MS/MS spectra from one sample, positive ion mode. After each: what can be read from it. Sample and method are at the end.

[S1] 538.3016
strong (>30%): 73.028 [C3H5O2+] 87.044 [C4H7O2+] 89.060 [C4H9O2+] 133.086
medium (5-30%): 98.060 [C5H8NO+] 101.060 [C5H9O2+] 103.039 [C4H7O3+] 177.113 [C8H17O4+] 280.192 478.282
Interpretation: C28H44NO9+; most likely C28H43NO9 as [M+H]+. No structure assigned. It comes off at 488 s.

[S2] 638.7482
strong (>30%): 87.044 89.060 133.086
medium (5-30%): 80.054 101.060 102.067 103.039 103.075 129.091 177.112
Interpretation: Fragments with one fitting formula: 129.091 C7H13O2+, 103.075 C5H11O2+, 103.039 C4H7O3+, 101.060 C5H9O2+, 89.060 C4H9O2+, 87.044 C4H7O2+. Possible markers: 89.060 (polyethylene glycol unit). No formula scored well. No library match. It comes off at 489 s.

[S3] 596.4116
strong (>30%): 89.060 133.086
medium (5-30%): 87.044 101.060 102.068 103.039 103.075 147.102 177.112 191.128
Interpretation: Fragments with one fitting formula: 147.102 C7H15O3+, 103.075 C5H11O2+, 103.039 C4H7O3+, 101.060 C5H9O2+, 89.060 C4H9O2+, 87.044 C4H7O2+. Possible markers: 89.060 (polyethylene glycol unit). No formula scored well. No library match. It comes off at 488 s.

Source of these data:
Species: Burkholderia
Instrument: Orbitrap ID-X
Extract: XAD resin
Method: Orbitrap ID-X LC-MS/MS
Data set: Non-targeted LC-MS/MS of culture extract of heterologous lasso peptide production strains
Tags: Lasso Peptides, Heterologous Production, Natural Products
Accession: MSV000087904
